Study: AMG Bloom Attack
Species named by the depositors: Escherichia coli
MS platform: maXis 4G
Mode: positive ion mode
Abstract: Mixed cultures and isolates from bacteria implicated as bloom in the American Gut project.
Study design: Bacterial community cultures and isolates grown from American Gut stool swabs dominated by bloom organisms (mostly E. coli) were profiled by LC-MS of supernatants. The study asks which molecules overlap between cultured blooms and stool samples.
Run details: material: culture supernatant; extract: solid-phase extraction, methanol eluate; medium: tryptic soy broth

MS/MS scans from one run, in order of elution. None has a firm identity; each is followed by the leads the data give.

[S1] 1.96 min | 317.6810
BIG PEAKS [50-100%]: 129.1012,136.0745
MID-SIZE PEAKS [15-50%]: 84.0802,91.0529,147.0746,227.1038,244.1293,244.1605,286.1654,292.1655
Low-mass fragments fit 84.0802 C5H10N+. Possible markers: 84.0802 (lysine or pipecolate immonium).

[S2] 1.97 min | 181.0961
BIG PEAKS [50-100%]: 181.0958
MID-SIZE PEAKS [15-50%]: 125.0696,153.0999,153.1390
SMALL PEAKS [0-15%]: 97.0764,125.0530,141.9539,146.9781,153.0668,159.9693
Composition C9H13N2O2+; not identified further. A better scan would help confirm this.

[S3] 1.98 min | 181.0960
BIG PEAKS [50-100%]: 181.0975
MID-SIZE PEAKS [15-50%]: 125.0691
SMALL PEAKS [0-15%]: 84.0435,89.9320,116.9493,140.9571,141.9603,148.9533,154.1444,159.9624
Composition C9H13N2O2+; not identified further. A better scan would help confirm this.

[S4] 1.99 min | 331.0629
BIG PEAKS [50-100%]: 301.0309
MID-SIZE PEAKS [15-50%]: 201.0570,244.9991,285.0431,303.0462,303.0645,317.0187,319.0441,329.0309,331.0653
No confident match or formula.

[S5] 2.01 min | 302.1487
BIG PEAKS [50-100%]: 302.1500 [precursor]
MID-SIZE PEAKS [15-50%]: 130.0659 [C9H8N+]
SMALL PEAKS [0-15%]: 110.0715 [C5H8N3+],120.0668 [C4H10NO3+],142.0712,181.0986,188.0787,205.0979 [C11H13N2O2+ (loss of C5H7NO)],260.1705,284.1056
Likely formula C16H19N3O3 ([M+H]+, ion C16H20N3O3+). A better scan would help confirm this.
Chance of each structure for C16H19N3O3 [M+H]+: prolyltryptophan, O=C(O)C(Cc1c[nH]c2ccccc12)NC(=O)C1CCCN1: 27%; something else: 73%

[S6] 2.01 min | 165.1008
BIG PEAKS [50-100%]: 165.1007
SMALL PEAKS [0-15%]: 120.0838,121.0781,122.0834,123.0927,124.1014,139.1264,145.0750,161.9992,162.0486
Best ion formula, uncertain: C9H13N2O+. A better scan would help confirm this.

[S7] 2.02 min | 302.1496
BIG PEAKS [50-100%]: 130.0648 [C9H8N+],302.1500 [precursor]
MID-SIZE PEAKS [15-50%]: 84.0836,129.1002,205.0969 [C11H13N2O2+ (loss of C5H7NO)]
SMALL PEAKS [0-15%]: 110.0674,188.0685 [C11H10NO2+],228.1014 [C14H14NO2+ (loss of C2H6N2O)],229.1068,296.1490
Likely formula C16H19N3O3 ([M+H]+, ion C16H20N3O3+). A better scan would help confirm this.
Chance of each structure for C16H19N3O3 [M+H]+: prolyltryptophan, O=C(O)C(Cc1c[nH]c2ccccc12)NC(=O)C1CCCN1: 14%; something else: 86%

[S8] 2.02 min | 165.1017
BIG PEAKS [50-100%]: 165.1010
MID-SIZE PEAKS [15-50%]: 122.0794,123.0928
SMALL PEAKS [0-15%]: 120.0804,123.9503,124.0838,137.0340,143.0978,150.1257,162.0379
Composition C9H13N2O+; not identified further. A better scan would help confirm this.
